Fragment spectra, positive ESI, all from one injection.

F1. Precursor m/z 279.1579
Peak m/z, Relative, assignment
57.0700, 137, C4H9+
71.8818, 32, 
72.0838, 33, 
77.8875, 36, 
95.0856, 45, C7H11+
104.0704, 41, 
132.0653, 43, 
149.0232, 999, C8H5O3+
173.1330, 40, C13H17+
223.0753, 146, 
251.0702, 53, 
279.1562, 130, C16H23O4+ (precursor)
Annotation?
Likely formula C16H22O4 ([M+H]+, ion C16H23O4+). Class: Benzene and substituted derivatives. Confidence 0.95. It comes off at 5.8 min.
Candidates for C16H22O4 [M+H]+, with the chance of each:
Dibutyl phthalate, CCCCOC(=O)c1ccccc1C(=O)OCCCC, p=30%
Diisobutyl phthalate, CC(C)COC(=O)c1ccccc1C(=O)OCC(C)C, p=7%
MEHP, CCCCC(CC)COC(=O)c1ccccc1C(=O)O, p=5%
not listed, p=58%

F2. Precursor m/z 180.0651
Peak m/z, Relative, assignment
60.0445, 6, 
76.0392, 13, C2H6NO2+
88.0393, 42, C3H6NO2+ (C6H4O lost)
108.0112, 11, 
114.0548, 8, C5H8NO2+ (C4H2O lost)
120.0443, 176, C7H6NO+ (C2H4O2 lost)
121.0284, 6, 
134.0600, 8, C8H8NO+ (CH2O2 lost)
134.0809, 13, 
137.0593, 6, 
138.0548, 6, 
148.0772, 10, 
152.0706, 6, 
162.0549, 19, C9H8NO2+ (H2O lost)
162.0759, 17, 
180.0654, 999, C9H10NO3+ (precursor)
Which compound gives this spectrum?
Tentatively N-Acetylanthranilic acid, CC(=O)Nc1ccccc1C(=O)O (C9H9NO3, [M+H]+). Confidence 0.62. It comes off at 11.1 min.
Candidates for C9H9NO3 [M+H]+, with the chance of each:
N-Acetylanthranilic acid, CC(=O)Nc1ccccc1C(=O)O, p=62%
4-Acetamidobenzoic acid, CC(=O)Nc1ccc(C(=O)O)cc1, p=4%
not listed, p=34%

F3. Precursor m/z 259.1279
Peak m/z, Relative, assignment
81.0698, 27, 
86.0598, 40, C4H8NO+
93.9239, 27, 
100.0755, 49, C5H10NO+
101.0595, 25, 
111.0437, 55, C6H7O2+
114.0544, 35, 
119.9437, 25, 
124.0755, 36, 
125.0705, 34, 
129.0545, 120, C6H9O3+
132.0650, 33, 
147.0649, 73, C6H11O4+
154.0859, 71, C8H12NO2+
156.0939, 27, 
171.1170, 35, 
172.0965, 62, C8H14NO3+ (C3H5NO2 lost)
199.1108, 36, 
199.1485, 30, 
200.0916, 840, C9H14NO4+ (C2H5NO lost)
210.2007, 60, 
211.1074, 555, C10H15N2O3+ (CH4O2 lost)
229.1179, 999, C10H17N2O4+ (CH2O lost)
241.1213, 41, 
241.1588, 36, 
259.1285, 970, C11H19N2O5+ (precursor)
What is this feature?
Best ion formula, uncertain: C11H19N2O5+. Confidence 0.83. It comes off at 5.7 min.

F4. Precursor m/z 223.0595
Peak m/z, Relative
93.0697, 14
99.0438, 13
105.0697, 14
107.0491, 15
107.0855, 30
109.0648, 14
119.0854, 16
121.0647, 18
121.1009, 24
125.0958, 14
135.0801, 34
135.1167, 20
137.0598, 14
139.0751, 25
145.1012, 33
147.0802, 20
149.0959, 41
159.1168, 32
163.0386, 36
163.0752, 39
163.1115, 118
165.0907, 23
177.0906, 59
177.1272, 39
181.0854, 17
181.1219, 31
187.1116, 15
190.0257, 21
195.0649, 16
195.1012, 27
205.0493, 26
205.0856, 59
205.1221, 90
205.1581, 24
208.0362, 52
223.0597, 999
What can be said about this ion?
Likely formula C11H10O5 ([M+H]+, ion C11H11O5+). It comes off at 12.9 min.

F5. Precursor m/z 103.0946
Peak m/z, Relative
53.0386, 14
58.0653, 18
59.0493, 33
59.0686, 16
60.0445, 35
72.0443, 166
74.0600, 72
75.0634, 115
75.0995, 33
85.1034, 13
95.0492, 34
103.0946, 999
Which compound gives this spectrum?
The ion is C5H12NO+. The selected precursor is its M+1 isotope peak. Confidence 0.97. It comes off at 10.0 min.

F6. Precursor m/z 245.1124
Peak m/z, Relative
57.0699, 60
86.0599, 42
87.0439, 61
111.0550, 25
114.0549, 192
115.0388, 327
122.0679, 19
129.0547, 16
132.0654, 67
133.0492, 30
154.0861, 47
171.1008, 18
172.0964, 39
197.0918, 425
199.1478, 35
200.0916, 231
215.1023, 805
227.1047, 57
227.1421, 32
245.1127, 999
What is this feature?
Precursor loses CH2O to 215.1023, CH3NO to 200.0916. Ranked ion formulas (unconfirmed): C10H17N2O5+, score 0.90. If right, neutral C10H16N2O5, [M+H]+. Under C10H17N2O5+: fragment formulas: 215.1023 C9H15N2O4+, 200.0916 C9H14NO4+, 197.0918 C9H13N2O3+, 172.0964 C8H14NO3+, 154.0861 C8H12NO2+, 132.0654 C5H10NO3+, 115.0388 C5H7O3+, 114.0549 C5H8NO2+, 87.0439 C4H7O2+, 86.0599 C4H8NO+, 57.0699 C4H9+. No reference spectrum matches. It comes off at 4.8 min.

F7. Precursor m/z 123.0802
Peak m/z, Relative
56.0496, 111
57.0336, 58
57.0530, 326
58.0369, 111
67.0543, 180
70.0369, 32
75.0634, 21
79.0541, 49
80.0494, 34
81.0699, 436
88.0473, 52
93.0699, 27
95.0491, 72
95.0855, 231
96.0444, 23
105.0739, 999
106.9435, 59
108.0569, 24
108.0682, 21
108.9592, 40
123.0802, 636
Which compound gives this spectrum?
Precursor loses CO to 95.0855, C2H2O to 81.0699. Small ions: 95.0855 C7H11+, 95.0491 C6H7O+, 81.0699 C6H9+, 67.0543 C5H7+, 57.0336 C3H5O+, 56.0496 C3H6N+. No confident formula. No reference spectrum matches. It comes off at 12.7 min.

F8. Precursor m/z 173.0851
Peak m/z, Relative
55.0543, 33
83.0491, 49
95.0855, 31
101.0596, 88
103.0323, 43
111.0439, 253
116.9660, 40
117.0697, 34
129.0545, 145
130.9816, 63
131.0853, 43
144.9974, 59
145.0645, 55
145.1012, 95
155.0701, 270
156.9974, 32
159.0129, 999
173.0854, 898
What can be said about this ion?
No confident formula. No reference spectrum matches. It comes off at 13.4 min.

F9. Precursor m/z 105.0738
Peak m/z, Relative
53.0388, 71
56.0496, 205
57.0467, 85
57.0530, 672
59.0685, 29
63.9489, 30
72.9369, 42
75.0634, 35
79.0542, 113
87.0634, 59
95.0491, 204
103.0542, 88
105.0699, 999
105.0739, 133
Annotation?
The ion is C4H10NO2+. The selected precursor is its M+1 isotope peak. It comes off at 10.4 min.

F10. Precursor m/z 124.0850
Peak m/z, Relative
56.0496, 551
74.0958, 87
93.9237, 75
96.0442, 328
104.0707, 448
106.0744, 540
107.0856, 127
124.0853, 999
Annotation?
Precursor loses H2O to 106.0744. Small ions: 56.0496 C3H6N+. No confident formula. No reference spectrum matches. It comes off at 8.6 min.

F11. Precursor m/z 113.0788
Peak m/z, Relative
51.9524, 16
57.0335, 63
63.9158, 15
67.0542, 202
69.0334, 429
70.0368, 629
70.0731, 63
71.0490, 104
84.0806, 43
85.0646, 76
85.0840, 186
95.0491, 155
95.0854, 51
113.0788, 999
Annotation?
Likely formula C6H11NO2 ([M+H-H2O]+, ion C6H10NO+). Class: Pyrrolidines. The selected precursor is its M+1 isotope peak. Confidence 0.75. It comes off at 5.9 min.

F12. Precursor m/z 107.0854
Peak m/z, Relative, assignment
58.9427, 34, 
61.0467, 23, 
65.0386, 46, C5H5+ (C3H6 lost)
74.8781, 22, 
75.9453, 30, 
79.0541, 381, C6H7+ (C2H4 lost)
80.0493, 35, 
85.0299, 27, 
87.0085, 23, 
91.0542, 550, C7H7+ (CH4 lost)
91.9402, 35, 
92.9481, 27, 
93.0433, 23, 
95.0490, 40, 
104.9480, 53, 
105.0698, 245, 
107.0854, 999, C8H11+ (precursor)
Identity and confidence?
Best ion formula, uncertain: C8H11+. This spectrum alone may not be enough to confirm it. Confidence 0.69. It comes off at 7.1 min.

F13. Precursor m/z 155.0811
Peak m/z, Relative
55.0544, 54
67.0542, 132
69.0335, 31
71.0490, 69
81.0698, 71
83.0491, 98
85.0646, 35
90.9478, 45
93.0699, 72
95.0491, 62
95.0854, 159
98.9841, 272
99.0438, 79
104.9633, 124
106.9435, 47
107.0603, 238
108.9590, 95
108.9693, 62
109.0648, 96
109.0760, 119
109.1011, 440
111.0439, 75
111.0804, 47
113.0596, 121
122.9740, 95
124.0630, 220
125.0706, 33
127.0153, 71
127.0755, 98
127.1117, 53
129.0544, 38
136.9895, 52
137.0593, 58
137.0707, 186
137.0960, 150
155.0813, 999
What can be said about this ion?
Likely formula C7H10N2O2 ([M+H]+, ion C7H11N2O2+). It comes off at 10.4 min.

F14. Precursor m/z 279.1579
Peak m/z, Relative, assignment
119.0854, 126, C9H11+
121.0647, 151, C8H9O+
135.0803, 164, C9H11O+
145.1013, 177, C11H13+
149.0232, 401, C8H5O3+
151.0755, 129, C9H11O2+
159.0803, 141, C11H11O+
159.1166, 175, C12H15+
163.1114, 139, C11H15O+
171.1165, 159, C13H15+
173.0960, 340, C12H13O+
173.1324, 125, C13H17+
175.1118, 159, C12H15O+
177.0912, 180, C11H13O2+
187.1117, 293, C13H15O+ (C3H8O3 lost)
189.1272, 124, C13H17O+ (C3H6O3 lost)
191.1066, 318, C12H15O2+ (C4H8O2 lost)
201.0908, 218, C13H13O2+ (C3H10O2 lost)
201.1275, 139, C14H17O+ (C2H6O3 lost)
205.0860, 184, C12H13O3+ (C4H10O lost)
205.1222, 309, C13H17O2+ (C3H6O2 lost)
215.1064, 482, C14H15O2+ (C2H8O2 lost)
215.1431, 218, C15H19O+ (CH2O2 + H2O lost)
219.0651, 127, 
219.1014, 436, C13H15O3+ (C3H8O lost)
219.1377, 311, C14H19O2+ (C2H4O2 lost)
233.1167, 999, C14H17O3+ (C2H6O lost)
233.1530, 251, C15H21O2+ (CH2O2 lost)
237.1121, 149, C13H17O4+ (C3H6 lost)
243.1013, 197, 
243.1377, 167, C16H19O2+ (2 H2O lost)
247.0597, 127, 
261.0751, 154, 
261.1109, 626, 
261.1472, 397, C16H21O3+ (H2O lost)
279.1575, 559, C16H23O4+ (precursor)
What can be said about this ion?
Likely formula C16H22O4 ([M+H]+, ion C16H23O4+). Confidence 0.81. It comes off at 13.4 min.

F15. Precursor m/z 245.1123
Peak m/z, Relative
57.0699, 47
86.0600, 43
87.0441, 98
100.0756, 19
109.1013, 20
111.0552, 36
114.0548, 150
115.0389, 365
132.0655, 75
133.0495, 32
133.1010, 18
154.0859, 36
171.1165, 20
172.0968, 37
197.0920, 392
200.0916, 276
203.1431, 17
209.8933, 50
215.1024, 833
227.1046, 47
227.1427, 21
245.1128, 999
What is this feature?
Precursor loses CH2O to 215.1024, CH3NO to 200.0916. Ranked ion formulas (unconfirmed): C10H17N2O5+, score 0.85. If right, neutral C10H16N2O5, [M+H]+. Under C10H17N2O5+: peaks explained: 215.1024 C9H15N2O4+, 200.0916 C9H14NO4+, 197.0920 C9H13N2O3+, 172.0968 C8H14NO3+, 154.0859 C8H12NO2+, 132.0655 C5H10NO3+, 115.0389 C5H7O3+, 114.0548 C5H8NO2+, 111.0552 C5H7N2O+, 87.0441 C4H7O2+, 86.0600 C4H8NO+, 57.0699 C4H9+. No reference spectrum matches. It comes off at 5.7 min.

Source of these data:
Instrument: Q Exactive HF
Sample: method: LC-HRMS Q Exactive HF, positive mode; extract: solid-phase extraction (HLB disk), acetonitrile/water 10:90; setting: river, Luxembourg monitoring; material: river surface water
Dataset: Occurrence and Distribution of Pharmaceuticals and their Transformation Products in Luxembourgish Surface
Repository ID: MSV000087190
